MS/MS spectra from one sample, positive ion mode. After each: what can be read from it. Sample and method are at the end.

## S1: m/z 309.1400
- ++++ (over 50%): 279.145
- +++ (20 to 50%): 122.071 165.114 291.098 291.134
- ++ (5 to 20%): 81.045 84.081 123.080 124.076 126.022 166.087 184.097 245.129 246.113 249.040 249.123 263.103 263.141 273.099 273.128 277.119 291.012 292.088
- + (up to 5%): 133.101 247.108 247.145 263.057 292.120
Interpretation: Small ions: 166.087 C9H12NO2+, 165.114 C8H13N4+, 124.076 C7H10NO+, 84.081 C5H10N+, 81.045 C4H5N2+. RT 2.3 min.

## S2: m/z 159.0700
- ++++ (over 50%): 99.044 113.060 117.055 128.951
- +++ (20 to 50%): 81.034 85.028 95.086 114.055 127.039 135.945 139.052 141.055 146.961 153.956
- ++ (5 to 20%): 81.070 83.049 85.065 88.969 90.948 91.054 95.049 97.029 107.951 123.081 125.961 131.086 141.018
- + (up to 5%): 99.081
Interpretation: Reads as inorganic or metal-containing ion. This scan alone may not settle the call. RT 2.3 min.

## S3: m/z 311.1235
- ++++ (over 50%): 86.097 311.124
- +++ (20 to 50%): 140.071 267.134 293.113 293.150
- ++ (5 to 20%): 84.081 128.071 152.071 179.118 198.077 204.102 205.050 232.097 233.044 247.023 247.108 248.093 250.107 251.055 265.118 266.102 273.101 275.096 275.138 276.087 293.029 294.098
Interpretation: Ion formula probably C14H19N2O6+. RT 2.3 min.
Peaks:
311.124 precursor
294.098 C14H16NO6+ (loss of NH3)
293.113 C14H17N2O5+ (loss of H2O)
276.087 C14H14NO5+ (loss of H2O + NH3)
267.134 C13H19N2O4+ (loss of CO2)
266.102 C13H16NO5+ (loss of CH3NO)
265.118 C13H17N2O4+ (loss of CH2O2)
251.055 C12H11O6+ (loss of C2H8N2)
250.107 C13H16NO4+ (loss of CH3NO2)
248.093 C13H14NO4+ (loss of CH5NO2)
247.108 C13H15N2O3+ (loss of CH2O2 + H2O)
233.044 C12H9O5+ (loss of C2H10N2O)
232.097 C13H14NO3+ (loss of CH5NO3)
205.050 C11H9O4+
204.102 C12H14NO2+
198.077 C9H12NO4+
179.118 C10H15N2O+
152.071 C8H10NO2+
140.071 C7H10NO2+
128.071 C6H10NO2+
86.097 C5H12N+
84.081 C5H10N+

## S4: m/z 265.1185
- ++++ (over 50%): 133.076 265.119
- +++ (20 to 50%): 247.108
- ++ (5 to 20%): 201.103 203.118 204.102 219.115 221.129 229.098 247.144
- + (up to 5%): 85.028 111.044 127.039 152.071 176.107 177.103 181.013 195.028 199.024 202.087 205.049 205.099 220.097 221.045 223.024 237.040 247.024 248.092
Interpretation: Likely calcium adduct ion: CaC10H22N2O2Na+. RT 2.4 min.

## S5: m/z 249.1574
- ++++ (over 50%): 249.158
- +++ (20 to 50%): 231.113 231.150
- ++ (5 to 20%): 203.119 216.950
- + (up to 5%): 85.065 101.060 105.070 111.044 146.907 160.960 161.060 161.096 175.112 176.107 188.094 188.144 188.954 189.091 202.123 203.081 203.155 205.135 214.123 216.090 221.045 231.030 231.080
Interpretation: The ion is C12H22N2NaO2+. Another ion of the same compound would help confirm this. RT 2.4 min.

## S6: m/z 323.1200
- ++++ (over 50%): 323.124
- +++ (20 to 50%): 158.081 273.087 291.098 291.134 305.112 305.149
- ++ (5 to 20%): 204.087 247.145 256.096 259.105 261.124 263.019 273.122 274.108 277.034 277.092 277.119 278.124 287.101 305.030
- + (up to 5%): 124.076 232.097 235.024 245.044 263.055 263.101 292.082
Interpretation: Neutral losses: CH2O2 + H2O to 259.105. Small ions: 158.081 C7H12NO3+, 124.076 C7H10NO+. RT 2.4 min.

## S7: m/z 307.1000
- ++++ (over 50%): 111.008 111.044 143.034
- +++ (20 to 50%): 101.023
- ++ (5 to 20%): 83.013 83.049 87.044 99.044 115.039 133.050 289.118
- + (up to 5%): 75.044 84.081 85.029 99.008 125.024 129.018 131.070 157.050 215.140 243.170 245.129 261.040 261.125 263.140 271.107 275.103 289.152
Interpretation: Ranked ion formulas (unconfirmed): C16H19O4S+, score 0.71; C10H20NaO9+, score 0.19. If C16H19O4S+: peaks explained: 143.034 C6H7O4+, 133.050 C5H9O4+, 129.018 C5H5O4+, 125.024 C6H5O3+, 115.039 C5H7O3+, 111.044 C6H7O2+, 111.008 C5H3O3+, 101.023 C4H5O3+, 99.044 C5H7O2+, 87.044 C4H7O2+, 83.049 C5H7O+, 83.013 C4H3O2+. RT 2.4 min.

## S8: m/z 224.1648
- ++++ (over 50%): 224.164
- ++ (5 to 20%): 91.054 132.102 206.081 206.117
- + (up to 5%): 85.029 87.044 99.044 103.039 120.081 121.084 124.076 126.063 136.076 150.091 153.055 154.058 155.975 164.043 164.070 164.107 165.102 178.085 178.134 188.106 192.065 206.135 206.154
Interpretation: Likely formula C13H21NO2 ([M+H]+, ion C13H22NO2+). RT 2.5 min.

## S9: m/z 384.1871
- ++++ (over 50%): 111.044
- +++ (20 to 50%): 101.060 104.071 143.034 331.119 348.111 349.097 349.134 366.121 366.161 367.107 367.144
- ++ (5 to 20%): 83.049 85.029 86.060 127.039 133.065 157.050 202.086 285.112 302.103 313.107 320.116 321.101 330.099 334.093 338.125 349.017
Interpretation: Ion formula probably C15H30NO10+. This scan alone may not settle the call. RT 2.5 min.
Peaks:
202.086 C12H12NO2+
157.050 C7H9O4+
143.034 C6H7O4+
133.065 C9H9O+
127.039 C6H7O3+
111.044 C6H7O2+
101.060 C5H9O2+
85.029 C4H5O2+
83.049 C5H7O+

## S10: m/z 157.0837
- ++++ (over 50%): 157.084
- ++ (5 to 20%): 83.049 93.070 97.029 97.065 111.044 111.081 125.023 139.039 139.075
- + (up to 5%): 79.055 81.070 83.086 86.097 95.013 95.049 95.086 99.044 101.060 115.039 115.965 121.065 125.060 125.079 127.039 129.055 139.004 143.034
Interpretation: Small ions: 111.044 C6H7O2+, 101.060 C5H9O2+, 99.044 C5H7O2+, 97.029 C5H5O2+, 83.049 C5H7O+. RT 2.5 min.

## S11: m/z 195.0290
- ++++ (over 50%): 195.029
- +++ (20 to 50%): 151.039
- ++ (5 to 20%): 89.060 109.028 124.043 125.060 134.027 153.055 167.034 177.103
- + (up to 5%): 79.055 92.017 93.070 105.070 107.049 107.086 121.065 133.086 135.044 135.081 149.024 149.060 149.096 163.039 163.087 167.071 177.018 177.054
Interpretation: The ion is C9H7O5+. RT 2.6 min.

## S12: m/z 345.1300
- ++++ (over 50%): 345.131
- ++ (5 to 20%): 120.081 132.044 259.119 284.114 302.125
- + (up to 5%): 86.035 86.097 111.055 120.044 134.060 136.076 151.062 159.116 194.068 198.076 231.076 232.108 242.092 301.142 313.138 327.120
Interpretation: Likely calcium adduct ion: CaC11H26N2O6Na+. RT 2.6 min.

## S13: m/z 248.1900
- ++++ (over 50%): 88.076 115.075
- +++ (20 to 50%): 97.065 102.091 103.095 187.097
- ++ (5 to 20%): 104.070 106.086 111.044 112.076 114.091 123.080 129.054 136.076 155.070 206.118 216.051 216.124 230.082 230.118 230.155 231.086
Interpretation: Unknown. RT 2.6 min.

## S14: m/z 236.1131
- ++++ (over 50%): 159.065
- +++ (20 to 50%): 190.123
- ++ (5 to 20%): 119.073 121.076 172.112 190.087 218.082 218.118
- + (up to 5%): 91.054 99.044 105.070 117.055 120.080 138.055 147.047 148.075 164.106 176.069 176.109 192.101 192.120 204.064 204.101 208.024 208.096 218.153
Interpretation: Likely triacetin, CC(=O)OCC(COC(C)=O)OC(C)=O (C9H14O6, [M+NH4]+). This scan alone may not settle the call. RT 2.6 min.
Chance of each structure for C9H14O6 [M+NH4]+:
triacetin, CC(=O)OCC(COC(C)=O)OC(C)=O 76%
1,1-diacetyloxypropan-2-yl acetate, CC(=O)OC(C)C(OC(C)=O)OC(C)=O 4%
none of these 20%
Peaks:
159.065 C7H11O4+ (loss of C2H7NO2)

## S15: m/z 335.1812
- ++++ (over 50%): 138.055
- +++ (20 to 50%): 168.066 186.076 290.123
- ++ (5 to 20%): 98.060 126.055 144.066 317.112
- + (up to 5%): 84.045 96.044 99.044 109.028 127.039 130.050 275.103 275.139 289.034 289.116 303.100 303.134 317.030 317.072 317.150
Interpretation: Ion formula probably C14H27N2O7+. RT 2.6 min.
Peaks:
290.123 C12H20NO7+ (loss of C2H7N)
186.076 C8H12NO4+
168.066 C8H10NO3+
144.066 C6H10NO3+
138.055 C7H8NO2+
126.055 C6H8NO2+
98.060 C5H8NO+

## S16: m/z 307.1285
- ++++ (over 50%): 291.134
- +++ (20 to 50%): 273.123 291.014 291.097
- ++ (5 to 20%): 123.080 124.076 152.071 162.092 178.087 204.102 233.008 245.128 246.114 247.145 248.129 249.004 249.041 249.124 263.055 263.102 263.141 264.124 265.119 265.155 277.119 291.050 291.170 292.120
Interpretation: Ion formula probably C15H19N2O5+. This scan alone may not settle the call. RT 2.6 min.

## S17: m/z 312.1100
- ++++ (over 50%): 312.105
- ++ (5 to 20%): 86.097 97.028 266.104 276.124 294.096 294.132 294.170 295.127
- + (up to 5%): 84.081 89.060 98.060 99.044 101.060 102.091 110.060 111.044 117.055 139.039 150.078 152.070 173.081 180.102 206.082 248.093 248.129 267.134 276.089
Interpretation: Neutral losses: 2 H2O to 276.089, CH2O2 to 266.104, CH2O2 + H2O to 248.093. Small ions: 173.081 C8H13O4+, 150.078 C6H8N5+, 139.039 C7H7O3+, 117.055 C5H9O3+, 111.044 C6H7O2+, 110.060 C6H8NO+, 102.091 C5H12NO+, 101.060 C5H9O2+, 99.044 C5H7O2+, 98.060 C5H8NO+, 97.028 C5H5O2+, 89.060 C4H9O2+, 86.097 C5H12N+, 84.081 C5H10N+. Possible markers: 89.060 (polyethylene glycol unit), 86.097 (leucine or isoleucine immonium), 84.081 (lysine or pipecolate immonium). RT 2.6 min.

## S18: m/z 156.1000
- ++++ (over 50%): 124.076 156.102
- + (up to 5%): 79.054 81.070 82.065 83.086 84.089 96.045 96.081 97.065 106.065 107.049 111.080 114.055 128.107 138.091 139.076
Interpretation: Likely formula C8H13NO2 ([M+H]+, ion C8H14NO2+). RT 2.6 min.
Peaks:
156.102 precursor
139.076 C8H11O2+ (loss of NH3)
138.091 C8H12NO+ (loss of H2O)
124.076 C7H10NO+ (loss of CH4O)
111.080 C7H11O+ (loss of CH3NO)
106.065 C7H8N+ (loss of CH6O2)
96.081 C6H10N+ (loss of C2H4O2)
81.070 C6H9+ (loss of C2H5NO2)

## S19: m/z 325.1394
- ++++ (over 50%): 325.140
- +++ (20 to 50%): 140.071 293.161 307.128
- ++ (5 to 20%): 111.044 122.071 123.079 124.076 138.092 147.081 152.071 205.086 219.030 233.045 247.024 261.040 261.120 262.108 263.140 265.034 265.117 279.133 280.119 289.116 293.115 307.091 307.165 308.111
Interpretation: Likely formula C15H20N2O6 ([M+H]+, ion C15H21N2O6+). This scan alone may not settle the call. RT 2.6 min.
Peaks:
325.140 precursor
307.128 C15H19N2O5+ (loss of H2O)
293.115 C14H17N2O5+ (loss of CH4O)
280.119 C14H18NO5+ (loss of CH3NO)
263.140 C14H19N2O3+ (loss of CH2O3)
262.108 C14H16NO4+ (loss of CH5NO2)
233.045 C12H9O5+ (loss of C3H12N2O)
205.086 C12H13O3+
152.071 C8H10NO2+
147.081 C10H11O+
140.071 C7H10NO2+
138.092 C8H12NO+
124.076 C7H10NO+
111.044 C6H7O2+

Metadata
Source given for the study: environmental samples
Acquired on: Q Exactive
Preparation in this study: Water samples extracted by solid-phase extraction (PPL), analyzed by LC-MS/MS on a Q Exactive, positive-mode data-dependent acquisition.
Setting: coral reef, Moorea
Extract: solid-phase extraction (PPL)
Material: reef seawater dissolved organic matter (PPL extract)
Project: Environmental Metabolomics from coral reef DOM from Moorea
